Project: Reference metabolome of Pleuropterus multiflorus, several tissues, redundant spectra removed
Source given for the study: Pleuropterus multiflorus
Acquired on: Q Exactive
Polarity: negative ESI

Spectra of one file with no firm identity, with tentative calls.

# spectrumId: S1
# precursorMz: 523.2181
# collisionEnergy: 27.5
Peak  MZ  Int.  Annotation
1  97.0658  430  C6H9O-
2  163.0401  500  C9H7O3-
3  165.0188  500  C8H5O4-
4  182.0217  770
5  183.0295  770  C8H7O5-
6  191.0344  540  C10H7O4-
7  205.0504  1240  C11H9O4-
8  233.0452  2469  C12H9O5-
9  235.0972  4700  C13H15O4-
10  262.0842  4961  C14H14O5-•
11  263.0920  4751  C14H15O5-
12  345.0818  980
13  425.1448  10000  C20H25O10- (C6H10O lost)
14  426.1510  1100
15  523.2167  2629  precursor
ID: Best ion formula, uncertain: C26H35O11-.

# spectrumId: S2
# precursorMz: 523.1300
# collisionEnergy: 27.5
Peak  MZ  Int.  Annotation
1  169.0141  2000  C7H5O5-
2  181.0142  440  C8H5O5-
3  197.0089  10000  C8H5O6-
4  198.0165  1350  C8H6O6-•
5  360.0696  1240  C14H16O11-•
6  361.0765  410
7  523.1300  7041  precursor
ID: Tentatively CC(=O)c1c(O)c(OC2OC(CO)C(O)C(O)C2O)c(O)c(OC2OC(CO)C(O)C(O)C2O)c1O or a related isomer (C20H28O16, [M-H]-). Class: Organooxygen compounds.
Candidates for C20H28O16 [M-H]-, with the chance of each: CC(=O)c1c(O)c(OC2OC(CO)C(O)C(O)C2O)c(O)c(OC2OC(CO)C(O)C(O)C2O)c1O, p=0.41; CC(=O)c1c(O)c(O)c(OC2OC(CO)C(O)C(O)C2O)c(OC2OC(CO)C(O)C(O)C2O)c1O (in silico), p=0.07; CC(=O)c1c(O)c(OC2OC(CO)C(O)C(O)C2O)c(O)c(O)c1OC1OC(CO)C(O)C(O)C1O (in silico), p=0.03; none of these, p=0.49

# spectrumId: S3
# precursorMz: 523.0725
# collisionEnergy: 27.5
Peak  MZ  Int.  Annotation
1  59.0138  1379  C2H3O2-
2  60.9930  1530  CHO3-
3  61.9883  1639
4  71.0138  1120  C3H3O2-
5  88.9880  10000  C2HO4-
6  89.0245  900  C3H5O3-
7  101.0242  540  C4H5O3-
8  113.0242  490  C5H5O3-
9  119.0349  440  C4H7O4-
10  161.0244  530  C9H5O3-
11  209.1181  1440
12  243.0294  560  C13H7O5-
13  255.0291  1010
14  271.0246  2430
15  285.0399  710  C15H9O6-
16  300.0272  7310  C15H8O7-•
17  301.0345  2190
18  433.0769  7729  C20H17O11- (C2H2O4 lost)
19  463.0882  610
20  463.2154  910
ID: Best ion formula, uncertain: C22H19O15-.

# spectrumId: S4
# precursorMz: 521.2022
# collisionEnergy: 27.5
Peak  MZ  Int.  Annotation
1  59.0138  290  C2H3O2-
2  61.9882  140
3  71.0138  270  C3H3O2-
4  78.9591  240
5  83.0138  640  C4H3O2-
6  94.0661  140
7  124.0164  130  C6H4O3-•
8  141.0196  320  C6H5O4-
9  150.0320  300  C8H6O3-•
10  153.0188  170  C7H5O4-
11  163.0395  270  C9H7O3-
12  183.0296  150  C8H7O5-
13  187.0415  150
14  230.8352  160
15  233.0448  400
16  269.7053  150
17  293.1380  230
18  293.2119  470  C18H29O3-
19  307.1558  180  C17H23O5-
20  331.1523  330
21  347.1489  330
22  349.1642  190
23  359.1481  210
24  376.1530  190  C20H24O7-•
25  377.1607  360  C20H25O7-
26  479.9039  150
27  493.2042  160
28  500.6639  150
29  503.1902  190
30  521.2020  10000  precursor
ID: Best ion formula, uncertain: C26H33O11-.

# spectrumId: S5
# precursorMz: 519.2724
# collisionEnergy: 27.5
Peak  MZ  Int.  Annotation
1  61.9882  420
2  78.9590  5142  O3P-
3  96.9697  570  H2O4P-
4  152.9958  10000  C3H6O5P-
5  171.0067  430  C3H8O6P-
6  519.2731  1591  precursor
ID: Likely formula C25H45O9P ([M-H]-, ion C25H44O9P-). Class: Glycerophospholipids.

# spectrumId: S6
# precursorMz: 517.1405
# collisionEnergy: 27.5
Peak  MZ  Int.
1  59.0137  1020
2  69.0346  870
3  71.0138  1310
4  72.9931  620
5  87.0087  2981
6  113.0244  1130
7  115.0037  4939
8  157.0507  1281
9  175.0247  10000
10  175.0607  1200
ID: Low-mass fragments fit 115.0037 C4H3O4-, 113.0244 C5H5O3-, 87.0087 C3H3O3-, 72.9931 C2HO3-, 71.0138 C3H3O2-, 69.0346 C4H5O-, 59.0137 C2H3O2-.

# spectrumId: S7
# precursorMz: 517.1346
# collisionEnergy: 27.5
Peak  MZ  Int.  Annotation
1  182.0220  520
2  183.0288  590
3  225.0556  1450  C14H9O3-
4  226.0637  860
5  254.0583  4900  C15H10O4-•
6  269.0816  10000  C16H13O4-
7  270.0843  420
8  473.1454  530  C24H25O10- (CO2 lost)
9  499.1810  600
ID: Tentatively 6'-Malonyl-3-Glu Medicarpin (NMR), COc1ccc2c(c1)OC1c3ccc(OC4OC(COC(=O)CC(=O)O)C(O)C(O)C4O)cc3OCC21 or a related isomer (C25H26O12, [M-H]-). Class: Isoflavonoids.
Candidates for C25H26O12 [M-H]-, with the chance of each: 6'-Malonyl-3-Glu Medicarpin (NMR), COc1ccc2c(c1)OC1c3ccc(OC4OC(COC(=O)CC(=O)O)C(O)C(O)C4O)cc3OCC21, p=0.62; none of these, p=0.38

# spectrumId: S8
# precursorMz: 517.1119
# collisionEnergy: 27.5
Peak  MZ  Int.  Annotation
1  59.0137  610  C2H3O2-
2  65.0032  590  C4HO-
3  83.0138  850  C4H3O2-
4  99.0087  400  C4H3O3-
5  109.0295  3540  C6H5O2-
6  111.0087  1030  C5H3O3-
7  123.0088  2610
8  123.0450  410  C7H7O2-
9  125.0245  1190  C6H5O3-
10  137.0238  700  C7H5O3-
11  139.0035  1400
12  140.0117  820
13  141.0194  4980  C6H5O4-
14  148.0164  440
15  151.0040  1370
16  152.0110  480
17  153.0193  2930  C7H5O4-
18  163.0400  790  C9H7O3-
19  165.0192  1810  C8H5O4-
20  166.0270  460
21  167.0350  1720  C8H7O4-
22  168.0489  500
23  177.0557  3010  C10H9O3-
24  181.0503  730  C9H9O4-
25  191.0352  2100  C10H7O4-
26  193.0505  570  C10H9O4-
27  197.0089  890  C8H5O6-
28  208.0377  5391  C10H8O5-•
29  209.0453  8999  C10H9O5-
30  301.0721  500  C16H13O6-
31  303.0723  3879  C12H15O9-
32  319.0824  1490  C16H15O7-
33  371.0980  10000  C16H19O10-
34  372.1007  420
35  481.1356  8311  C22H25O12- (HCl lost)
36  482.1361  430
ID: Likely formula C22H27ClO12 ([M-H]-, ion C22H26ClO12-).

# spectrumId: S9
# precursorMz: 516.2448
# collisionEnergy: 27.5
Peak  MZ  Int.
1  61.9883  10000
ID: Best ion formula, uncertain: C24H38NO11-.

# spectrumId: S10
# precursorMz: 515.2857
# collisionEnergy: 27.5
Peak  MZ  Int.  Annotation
1  59.0138  3230  C2H3O2-
2  293.2121  10000  C18H29O3-
3  294.2159  440
ID: Likely formula C24H40O8 ([M+CH3COO]-, ion C26H43O10-). Class: Fatty Acyls.

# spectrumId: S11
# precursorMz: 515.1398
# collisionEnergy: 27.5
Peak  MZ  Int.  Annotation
1  59.0137  510  C2H3O2-
2  60.9931  970  CHO3-
3  61.9882  780
4  88.9880  5010  C2HO4-
5  145.0289  690  C9H5O2-
6  163.0406  640  C9H7O3-
7  191.0352  480  C10H7O4-
8  205.0499  890
9  233.0455  2070  C12H9O5-
10  235.0969  1479
11  262.0842  5122  C14H14O5-•
12  263.0924  2200  C14H15O5-
13  299.0201  670
14  352.9875  510
15  425.1453  10000  C20H25O10- (C2H2O4 lost)
16  426.1498  500
ID: Best ion formula, uncertain: C22H27O14-.

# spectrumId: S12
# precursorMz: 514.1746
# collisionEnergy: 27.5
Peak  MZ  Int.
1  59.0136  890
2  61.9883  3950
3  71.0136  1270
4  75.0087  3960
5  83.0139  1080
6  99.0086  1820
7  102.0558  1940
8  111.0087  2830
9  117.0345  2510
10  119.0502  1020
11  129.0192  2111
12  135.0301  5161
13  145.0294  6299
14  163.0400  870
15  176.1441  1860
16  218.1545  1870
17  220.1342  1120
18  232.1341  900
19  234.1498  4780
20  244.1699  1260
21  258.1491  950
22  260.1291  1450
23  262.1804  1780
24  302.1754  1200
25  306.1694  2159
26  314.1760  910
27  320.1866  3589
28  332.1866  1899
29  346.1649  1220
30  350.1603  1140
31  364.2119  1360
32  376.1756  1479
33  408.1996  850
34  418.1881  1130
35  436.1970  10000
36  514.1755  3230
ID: Tentative formulas, best first: C21H31F3NO8S-, score 0.78; C23H32NO10S-, score 0.16. Under C21H31F3NO8S-: peaks explained: 436.1970 C20H29F3NO6-, 408.1996 C19H29F3NO5-, 364.2119 C18H29F3NO3-, 262.1804 C14H23F3N-, 258.1491 C14H19F3N-, 234.1498 C14H20NO2-, 232.1341 C14H18NO2-, 220.1342 C13H18NO2-, 218.1545 C14H20NO-, 176.1441 C12H18N-, 145.0294 C9H5O2-, 135.0301 C4H7O5-, 119.0502 C8H7O-, 117.0345 C8H5O-, 102.0558 C4H8NO2-, 83.0139 C4H3O2-, 75.0087 C2H3O3-, 71.0136 C3H3O2-, 59.0136 C2H3O2-.

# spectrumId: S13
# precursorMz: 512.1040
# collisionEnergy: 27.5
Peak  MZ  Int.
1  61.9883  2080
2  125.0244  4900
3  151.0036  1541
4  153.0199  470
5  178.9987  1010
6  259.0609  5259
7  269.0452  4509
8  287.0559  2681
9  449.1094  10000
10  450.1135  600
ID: Tentative formulas, best first: C21H22NO14-, score 0.87. Under C21H22NO14-: main product ions: 287.0559 C15H11O6-, 269.0452 C15H9O5-, 259.0609 C14H11O5-, 153.0199 C7H5O4-, 125.0244 C6H5O3-.

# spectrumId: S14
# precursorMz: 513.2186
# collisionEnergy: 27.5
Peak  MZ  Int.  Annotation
1  59.0138  5669  C2H3O2-
2  60.9930  1220  CHO3-
3  61.9883  1990
4  71.0138  750  C3H3O2-
5  88.9881  10000  C2HO4-
6  89.0245  1650  C3H5O3-
7  101.0243  400  C4H5O3-
8  182.0216  420
9  183.0292  530
ID: Best ion formula, uncertain: C21H37O14-.

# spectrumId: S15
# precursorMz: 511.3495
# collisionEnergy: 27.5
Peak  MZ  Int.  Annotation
1  59.0138  3779  C2H3O2-
2  83.0502  940  C5H7O-
3  225.1607  870  C12H21N2O2-
4  433.3175  570  C24H41N4O3- (C2H6O3 lost)
5  451.3286  10000  C24H43N4O4- (C2H4O2 lost)
6  452.3321  640
ID: Best ion formula, uncertain: C26H47N4O6-. Class: Lactams.

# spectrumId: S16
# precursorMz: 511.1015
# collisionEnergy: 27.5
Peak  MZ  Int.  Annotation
1  61.9883  10000
2  123.0452  2290  C7H7O2-
3  125.0244  460  C6H5O3-
4  145.0295  570  C9H5O2-
5  167.0348  8979  C8H7O4-
6  448.0963  660
7  475.1240  1570  C23H23O11- (HCl lost)
ID: Best ion formula, uncertain: C23H24ClO11-.
